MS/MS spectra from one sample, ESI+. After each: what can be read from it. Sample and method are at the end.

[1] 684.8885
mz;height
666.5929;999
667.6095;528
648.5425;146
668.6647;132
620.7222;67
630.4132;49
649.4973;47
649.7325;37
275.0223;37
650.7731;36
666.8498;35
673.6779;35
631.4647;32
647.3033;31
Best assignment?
Reads as inorganic or metal-containing ion. (p = 0.65). RT 1036 s.

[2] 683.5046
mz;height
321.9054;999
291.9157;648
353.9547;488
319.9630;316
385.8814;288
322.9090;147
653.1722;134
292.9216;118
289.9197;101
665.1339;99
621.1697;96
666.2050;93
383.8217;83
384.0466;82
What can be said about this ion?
Reads as inorganic or metal-containing ion. (p = 0.65). RT 377 s.

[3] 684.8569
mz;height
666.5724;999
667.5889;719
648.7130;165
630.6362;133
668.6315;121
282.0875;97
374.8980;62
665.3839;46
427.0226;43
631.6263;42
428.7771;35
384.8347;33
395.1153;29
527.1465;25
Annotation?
Reads as inorganic or metal-containing ion. (p = 0.65). RT 1042 s.

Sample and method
Sample origin: Fungi
Acquired on: amaZon X
Preparation in this study: Crude extracts of fungal strains in pure culture analysed by UPLC-ESI-MS/MS on an amaZon X ion trap.
Method: UPLC-ESI-MS/MS, amaZon X
Setting: root endosphere isolate
Material: crude extract of pure fungal culture
Project: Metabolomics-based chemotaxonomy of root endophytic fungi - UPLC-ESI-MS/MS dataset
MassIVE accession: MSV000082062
